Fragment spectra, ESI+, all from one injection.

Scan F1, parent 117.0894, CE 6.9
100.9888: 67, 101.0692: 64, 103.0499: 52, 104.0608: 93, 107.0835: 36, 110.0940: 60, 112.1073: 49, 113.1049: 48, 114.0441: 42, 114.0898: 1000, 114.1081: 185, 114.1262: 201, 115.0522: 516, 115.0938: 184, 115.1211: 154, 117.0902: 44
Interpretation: Low-mass fragments fit 101.0692 C4H9N2O+. Eluted at 1.3 min.

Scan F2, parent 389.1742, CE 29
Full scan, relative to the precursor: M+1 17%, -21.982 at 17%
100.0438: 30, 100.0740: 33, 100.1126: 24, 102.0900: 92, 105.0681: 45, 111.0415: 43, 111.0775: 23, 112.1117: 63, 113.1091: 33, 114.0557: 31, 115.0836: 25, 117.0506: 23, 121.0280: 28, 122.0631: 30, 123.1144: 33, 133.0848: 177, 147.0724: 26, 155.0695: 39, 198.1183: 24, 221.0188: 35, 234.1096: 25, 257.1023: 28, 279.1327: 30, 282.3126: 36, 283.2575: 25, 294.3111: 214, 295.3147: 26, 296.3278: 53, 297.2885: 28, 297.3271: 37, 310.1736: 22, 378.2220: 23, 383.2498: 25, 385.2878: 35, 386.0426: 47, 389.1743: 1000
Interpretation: Low-mass fragments fit 155.0695 C8H11O3+, 112.1117 C7H14N+, 105.0681 C8H9+. Eluted at 1.3 min.

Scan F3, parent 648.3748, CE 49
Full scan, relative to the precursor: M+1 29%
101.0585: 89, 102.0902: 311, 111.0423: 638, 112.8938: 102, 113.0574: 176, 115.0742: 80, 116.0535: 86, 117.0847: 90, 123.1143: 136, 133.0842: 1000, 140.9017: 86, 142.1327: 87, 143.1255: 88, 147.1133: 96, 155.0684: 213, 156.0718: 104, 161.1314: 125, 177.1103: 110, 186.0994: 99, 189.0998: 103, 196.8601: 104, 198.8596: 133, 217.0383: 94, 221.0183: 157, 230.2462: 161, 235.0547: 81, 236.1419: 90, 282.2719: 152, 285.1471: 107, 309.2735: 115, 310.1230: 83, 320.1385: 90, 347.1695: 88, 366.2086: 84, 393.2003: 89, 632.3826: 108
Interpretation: Low-mass fragments fit 161.1314 C12H17+. Eluted at 1.4 min.

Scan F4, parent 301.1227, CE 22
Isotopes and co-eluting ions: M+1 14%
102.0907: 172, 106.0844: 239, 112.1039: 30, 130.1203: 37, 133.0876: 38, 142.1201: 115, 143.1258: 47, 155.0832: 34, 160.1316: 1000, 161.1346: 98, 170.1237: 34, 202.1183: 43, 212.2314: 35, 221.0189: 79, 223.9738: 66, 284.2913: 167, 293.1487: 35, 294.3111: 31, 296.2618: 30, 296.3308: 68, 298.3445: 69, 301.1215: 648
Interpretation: Low-mass fragments fit 106.0844 C4H12NO2+, 102.0907 C5H12NO+. Eluted at 1.4 min.

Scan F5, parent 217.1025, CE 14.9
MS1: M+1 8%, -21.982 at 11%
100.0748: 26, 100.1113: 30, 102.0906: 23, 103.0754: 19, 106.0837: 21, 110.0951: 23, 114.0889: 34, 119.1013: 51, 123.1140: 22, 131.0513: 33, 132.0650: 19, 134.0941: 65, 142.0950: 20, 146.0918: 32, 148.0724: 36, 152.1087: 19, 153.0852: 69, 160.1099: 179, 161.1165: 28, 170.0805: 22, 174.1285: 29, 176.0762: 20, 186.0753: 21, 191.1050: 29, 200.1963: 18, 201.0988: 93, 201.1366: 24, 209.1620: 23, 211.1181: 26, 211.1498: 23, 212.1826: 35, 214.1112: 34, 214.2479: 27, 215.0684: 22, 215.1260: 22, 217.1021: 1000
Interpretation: Low-mass fragments fit 161.1165 C8H17O3+, 103.0754 C5H11O2+. Eluted at 1.4 min.

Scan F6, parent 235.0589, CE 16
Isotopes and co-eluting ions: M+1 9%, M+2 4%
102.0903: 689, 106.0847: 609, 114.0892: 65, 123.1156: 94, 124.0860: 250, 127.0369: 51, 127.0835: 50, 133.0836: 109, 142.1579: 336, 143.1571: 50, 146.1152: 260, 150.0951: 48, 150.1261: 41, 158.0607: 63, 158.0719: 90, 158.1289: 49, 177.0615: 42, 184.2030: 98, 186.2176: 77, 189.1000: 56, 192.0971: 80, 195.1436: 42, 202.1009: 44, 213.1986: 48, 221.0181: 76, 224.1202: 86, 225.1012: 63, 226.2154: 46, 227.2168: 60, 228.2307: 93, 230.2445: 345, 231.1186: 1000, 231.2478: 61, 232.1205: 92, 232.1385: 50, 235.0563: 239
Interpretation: Low-mass fragments fit 106.0847 C4H12NO2+. Eluted at 1.4 min.

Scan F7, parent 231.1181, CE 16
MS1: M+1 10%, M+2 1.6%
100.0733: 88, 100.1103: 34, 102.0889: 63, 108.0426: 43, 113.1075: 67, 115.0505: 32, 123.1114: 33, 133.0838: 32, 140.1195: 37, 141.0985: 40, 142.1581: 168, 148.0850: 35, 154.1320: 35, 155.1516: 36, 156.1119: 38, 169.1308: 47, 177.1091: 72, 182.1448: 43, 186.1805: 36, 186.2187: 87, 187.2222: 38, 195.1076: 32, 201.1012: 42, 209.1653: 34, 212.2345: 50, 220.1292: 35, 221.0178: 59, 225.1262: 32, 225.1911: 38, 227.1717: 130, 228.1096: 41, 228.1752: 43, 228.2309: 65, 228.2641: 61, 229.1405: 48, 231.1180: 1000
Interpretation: Low-mass fragments fit 154.1320 C8H16N3+, 148.0850 C8H10N3+, 100.1103 C6H14N+. Eluted at 1.4 min.

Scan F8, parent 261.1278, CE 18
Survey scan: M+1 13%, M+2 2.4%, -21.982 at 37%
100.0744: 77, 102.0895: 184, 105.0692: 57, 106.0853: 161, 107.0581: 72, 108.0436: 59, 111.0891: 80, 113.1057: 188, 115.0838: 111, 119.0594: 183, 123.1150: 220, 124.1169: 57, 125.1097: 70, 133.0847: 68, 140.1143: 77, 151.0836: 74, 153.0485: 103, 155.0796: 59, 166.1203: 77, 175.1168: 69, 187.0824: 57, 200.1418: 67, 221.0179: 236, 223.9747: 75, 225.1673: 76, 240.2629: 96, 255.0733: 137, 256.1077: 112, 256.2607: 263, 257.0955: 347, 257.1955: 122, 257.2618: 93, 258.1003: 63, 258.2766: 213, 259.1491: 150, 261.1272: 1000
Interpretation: Low-mass fragments fit 123.1150 C9H15+. Eluted at 1.4 min.

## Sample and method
Organism: Homo sapiens
MS platform: Agilent 6550 QTOF
Material: follicular fluid
Method: HILIC positive mode
Sample metadata: fertility status: Control; sample source: Follicular fluid
Data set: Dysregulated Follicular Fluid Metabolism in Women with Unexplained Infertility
